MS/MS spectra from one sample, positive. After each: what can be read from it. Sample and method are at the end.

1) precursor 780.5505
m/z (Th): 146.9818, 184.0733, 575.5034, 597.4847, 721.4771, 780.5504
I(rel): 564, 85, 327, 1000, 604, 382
Ion C42H80NNaO8P+, likely [M+Na]+ of C42H80NO8P; structure open. Likely class: Glycerophospholipids. Confidence 0.83. Observed at 3177 s.
Assigned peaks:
  780.5504 precursor
  721.4771 C39H71NaO8P+ loss of C3H9N
  146.9818 C2H5NaO4P+

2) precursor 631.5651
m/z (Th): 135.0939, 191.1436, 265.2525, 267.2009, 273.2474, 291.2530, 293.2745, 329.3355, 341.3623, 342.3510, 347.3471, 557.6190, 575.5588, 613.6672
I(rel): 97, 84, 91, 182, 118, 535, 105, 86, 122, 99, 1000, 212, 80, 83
Tentative composition C41H75O4+. Much of the strong signal is not assigned to this ion. Observed at 3194 s.

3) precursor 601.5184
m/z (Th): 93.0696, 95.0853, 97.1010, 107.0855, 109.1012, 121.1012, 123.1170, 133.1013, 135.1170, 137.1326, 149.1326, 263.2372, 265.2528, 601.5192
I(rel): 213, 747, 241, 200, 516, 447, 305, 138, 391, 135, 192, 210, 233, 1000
Ion C39H69O4+, likely [M+H-H2O]+ of C39H70O5; structure open. Confidence 0.84. Observed at 3261 s.
Assigned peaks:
  601.5192 precursor
  265.2528 C18H33O+
  263.2372 C18H31O+
  149.1326 C11H17+
  137.1326 C10H17+
  135.1170 C10H15+
  133.1013 C10H13+
  123.1170 C9H15+
  121.1012 C9H13+
  109.1012 C8H13+
  107.0855 C8H11+
  97.1010 C7H13+
  95.0853 C7H11+
  93.0696 C7H9+

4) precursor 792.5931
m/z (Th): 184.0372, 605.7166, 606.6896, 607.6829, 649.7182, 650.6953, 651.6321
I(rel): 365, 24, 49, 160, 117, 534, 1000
Tentative composition C46H83NO7P+. This scan alone may not settle the call. Confidence 0.69. Observed at 3199 s.
Assigned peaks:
  651.6321 C45H81NO+•
  184.0372 C4H11NO5P+

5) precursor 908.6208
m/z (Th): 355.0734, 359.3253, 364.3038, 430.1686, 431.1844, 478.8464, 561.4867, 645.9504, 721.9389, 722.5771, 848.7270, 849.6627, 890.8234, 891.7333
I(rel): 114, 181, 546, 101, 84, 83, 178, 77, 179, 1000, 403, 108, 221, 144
Tentative composition C47H91NO13P+. This scan alone may not settle the call. Observed at 3202 s.

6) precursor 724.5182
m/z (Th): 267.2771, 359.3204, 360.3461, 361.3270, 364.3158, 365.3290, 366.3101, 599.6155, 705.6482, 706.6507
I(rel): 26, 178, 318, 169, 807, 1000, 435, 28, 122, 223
Tentative composition C41H73NO7P+. The selected precursor is its M+2 isotope peak. Observed at 3193 s.

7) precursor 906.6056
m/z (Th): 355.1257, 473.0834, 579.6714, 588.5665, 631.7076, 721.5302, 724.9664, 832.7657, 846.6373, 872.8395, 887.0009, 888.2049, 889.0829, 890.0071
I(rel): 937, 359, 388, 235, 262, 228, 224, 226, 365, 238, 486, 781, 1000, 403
Tentative composition C47H89NO13P+. This scan alone may not settle the call. Much of the strong signal is not assigned to this ion. Observed at 3154 s.

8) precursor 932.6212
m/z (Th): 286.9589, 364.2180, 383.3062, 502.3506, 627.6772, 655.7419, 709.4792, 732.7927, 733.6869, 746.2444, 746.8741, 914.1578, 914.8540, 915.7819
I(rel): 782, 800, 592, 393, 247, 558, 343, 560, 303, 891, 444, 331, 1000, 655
Tentative composition C49H91NO13P+. Much of the strong signal is not assigned to this ion. Observed at 3153 s.

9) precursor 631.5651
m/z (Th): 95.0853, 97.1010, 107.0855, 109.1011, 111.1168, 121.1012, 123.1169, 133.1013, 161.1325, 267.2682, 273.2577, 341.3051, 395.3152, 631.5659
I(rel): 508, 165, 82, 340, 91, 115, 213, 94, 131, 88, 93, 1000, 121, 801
Ion C41H75O4+, likely [M+H-H2O]+ of C41H76O5; structure open. Likely class: Glycerolipids. Confidence 0.91. Observed at 3254 s.
Assigned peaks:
  631.5659 precursor
  395.3152 C24H43O4+
  341.3051 C21H41O3+
  273.2577 C20H33+
  267.2682 C18H35O+
  161.1325 C12H17+
  133.1013 C10H13+
  123.1169 C9H15+
  121.1012 C9H13+
  111.1168 C8H15+
  109.1011 C8H13+
  107.0855 C8H11+
  97.1010 C7H13+
  95.0853 C7H11+

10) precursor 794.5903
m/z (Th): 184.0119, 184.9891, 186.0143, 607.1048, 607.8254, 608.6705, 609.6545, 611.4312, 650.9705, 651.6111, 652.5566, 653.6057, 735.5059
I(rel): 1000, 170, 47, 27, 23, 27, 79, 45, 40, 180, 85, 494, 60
Tentative composition C42H85NO10P+. This scan alone may not settle the call. Observed at 3198 s.

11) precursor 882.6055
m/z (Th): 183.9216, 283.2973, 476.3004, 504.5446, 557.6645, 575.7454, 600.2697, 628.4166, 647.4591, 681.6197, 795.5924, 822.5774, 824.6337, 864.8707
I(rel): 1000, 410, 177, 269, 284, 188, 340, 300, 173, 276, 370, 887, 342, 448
Tentative composition C45H89NO13P+. This ion alone may not settle the call. Observed at 3152 s.

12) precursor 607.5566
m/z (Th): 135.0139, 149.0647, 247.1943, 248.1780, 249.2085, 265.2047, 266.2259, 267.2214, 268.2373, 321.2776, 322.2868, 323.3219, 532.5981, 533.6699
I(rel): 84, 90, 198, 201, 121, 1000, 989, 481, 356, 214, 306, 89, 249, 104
Tentative composition C39H73O4+. The selected precursor is its M+2 isotope peak. Observed at 3161 s.

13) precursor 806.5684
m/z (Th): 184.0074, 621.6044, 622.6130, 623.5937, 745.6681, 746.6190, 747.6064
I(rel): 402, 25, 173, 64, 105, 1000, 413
Tentative composition C46H81NO8P+. Much of the strong signal is not assigned to this ion. Observed at 3187 s.

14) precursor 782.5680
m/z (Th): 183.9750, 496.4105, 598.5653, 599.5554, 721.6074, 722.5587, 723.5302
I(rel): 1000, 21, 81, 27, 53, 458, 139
Tentative composition C44H81NO8P+. This scan alone may not settle the call. Observed at 3193 s.

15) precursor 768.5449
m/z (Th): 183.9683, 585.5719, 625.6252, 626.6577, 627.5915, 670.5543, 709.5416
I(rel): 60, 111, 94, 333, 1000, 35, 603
The ion is C43H77NO8P+. The selected precursor is its M+2 isotope peak. Observed at 3231 s.

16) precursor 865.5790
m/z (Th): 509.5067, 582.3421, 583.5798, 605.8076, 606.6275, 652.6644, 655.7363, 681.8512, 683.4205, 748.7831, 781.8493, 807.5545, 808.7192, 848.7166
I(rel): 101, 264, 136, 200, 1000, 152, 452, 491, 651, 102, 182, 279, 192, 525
Tentative composition C45H86O13P+. This ion alone may not settle the call. Much of the strong signal is not assigned to this ion. Observed at 3160 s.

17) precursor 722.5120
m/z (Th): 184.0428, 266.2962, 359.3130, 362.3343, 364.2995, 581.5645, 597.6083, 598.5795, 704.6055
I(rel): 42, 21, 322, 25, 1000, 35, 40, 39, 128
The ion is C41H73NO7P+. Likely class: Glycerophospholipids. This scan alone may not settle the call. Confidence 0.98. Observed at 3185 s.
Assigned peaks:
  364.2995 C26H38N+

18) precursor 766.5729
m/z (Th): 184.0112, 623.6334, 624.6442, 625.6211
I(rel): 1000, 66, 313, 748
Tentative composition C44H81NO7P+. This scan alone may not settle the call. Much of the strong signal is not assigned to this ion. Observed at 3172 s.

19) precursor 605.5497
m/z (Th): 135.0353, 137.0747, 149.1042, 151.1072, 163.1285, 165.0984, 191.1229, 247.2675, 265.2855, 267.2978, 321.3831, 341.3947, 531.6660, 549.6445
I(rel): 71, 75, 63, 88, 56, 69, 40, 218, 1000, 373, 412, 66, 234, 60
The ion is C39H73O4+. This scan alone may not settle the call. Much of the strong signal is not assigned to this ion. Observed at 3206 s.

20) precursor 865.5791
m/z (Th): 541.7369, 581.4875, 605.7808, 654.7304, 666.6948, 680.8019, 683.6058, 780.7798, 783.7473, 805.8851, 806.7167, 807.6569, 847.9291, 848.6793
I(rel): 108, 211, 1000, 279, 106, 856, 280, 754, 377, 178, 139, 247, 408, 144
Tentative composition C45H86O13P+. This ion alone may not settle the call. Much of the strong signal is not assigned to this ion. Observed at 3180 s.

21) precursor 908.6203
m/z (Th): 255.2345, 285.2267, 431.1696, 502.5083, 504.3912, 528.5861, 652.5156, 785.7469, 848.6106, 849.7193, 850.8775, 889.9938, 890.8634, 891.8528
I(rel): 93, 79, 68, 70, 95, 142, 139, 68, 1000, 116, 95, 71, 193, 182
Tentative composition C47H91NO13P+. This scan alone may not settle the call. Observed at 3261 s.

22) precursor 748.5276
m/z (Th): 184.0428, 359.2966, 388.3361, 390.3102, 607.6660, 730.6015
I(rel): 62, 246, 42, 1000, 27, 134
Tentative composition C43H75NO7P+. This scan alone may not settle the call. Observed at 3212 s.

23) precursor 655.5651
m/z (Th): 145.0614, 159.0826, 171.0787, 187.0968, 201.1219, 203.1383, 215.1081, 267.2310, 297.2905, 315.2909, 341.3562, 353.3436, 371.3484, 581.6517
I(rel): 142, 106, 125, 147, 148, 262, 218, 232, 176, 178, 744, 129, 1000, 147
Tentative composition C43H75O4+. This scan alone may not settle the call. Observed at 3150 s.

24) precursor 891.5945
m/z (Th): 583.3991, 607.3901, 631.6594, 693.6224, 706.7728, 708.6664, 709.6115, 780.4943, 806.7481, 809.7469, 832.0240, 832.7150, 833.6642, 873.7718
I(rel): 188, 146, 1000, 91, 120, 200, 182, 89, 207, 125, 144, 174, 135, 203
Tentative composition C47H88O13P+. This ion alone may not settle the call. Much of the strong signal is not assigned to this ion. Observed at 3221 s.

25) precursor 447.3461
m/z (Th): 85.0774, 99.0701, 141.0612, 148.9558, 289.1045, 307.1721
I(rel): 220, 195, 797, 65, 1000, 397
Tentative composition C28H47O4+. This scan alone may not settle the call. Much of the strong signal is not assigned to this ion. Observed at 3212 s.

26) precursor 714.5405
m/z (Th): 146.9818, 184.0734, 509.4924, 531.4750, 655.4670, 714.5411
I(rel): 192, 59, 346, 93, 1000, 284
Likely the lipid PC O-30:0 (C38H78NO7P, [M+Na]+). Confidence 0.89. Observed at 3271 s.
Assigned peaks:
  714.5411 precursor
  655.4670 C35H69NaO7P+ loss of C3H9N
  509.4924 C33H65O3+
  146.9818 C2H5NaO4P+

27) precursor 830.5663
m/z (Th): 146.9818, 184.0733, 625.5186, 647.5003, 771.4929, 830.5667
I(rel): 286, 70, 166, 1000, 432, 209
Ion C46H82NNaO8P+, likely [M+Na]+ of C46H82NO8P; structure open. Likely class: Glycerophospholipids. Confidence 0.78. Observed at 3190 s.
Assigned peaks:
  830.5667 precursor
  771.4929 C43H73NaO8P+ loss of C3H9N
  146.9818 C2H5NaO4P+

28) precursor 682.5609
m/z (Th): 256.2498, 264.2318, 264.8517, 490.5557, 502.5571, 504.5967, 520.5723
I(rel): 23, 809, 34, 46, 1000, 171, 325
Reads as inorganic or metal-containing ion. Confidence 0.80. Observed at 3139 s.

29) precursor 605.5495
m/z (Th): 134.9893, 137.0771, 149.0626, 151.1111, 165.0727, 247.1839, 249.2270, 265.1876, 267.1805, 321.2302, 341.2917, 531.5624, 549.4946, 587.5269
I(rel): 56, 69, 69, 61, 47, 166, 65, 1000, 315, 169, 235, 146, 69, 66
The ion is C39H73O4+. This scan alone may not settle the call. Much of the strong signal is not assigned to this ion. Observed at 3268 s.

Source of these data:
Sample origin: Homo sapiens
Mass spectrometer: LTQ Orbitrap Velos
Study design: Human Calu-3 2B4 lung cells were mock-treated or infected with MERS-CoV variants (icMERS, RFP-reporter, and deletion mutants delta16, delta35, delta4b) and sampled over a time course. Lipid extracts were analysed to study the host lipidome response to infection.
Sample metadata: material: Calu-3 2B4 cells; method: lipidomics, positive mode; time: 0 hours; treatment: MERS-CoV delta4b mutant infection
Dataset: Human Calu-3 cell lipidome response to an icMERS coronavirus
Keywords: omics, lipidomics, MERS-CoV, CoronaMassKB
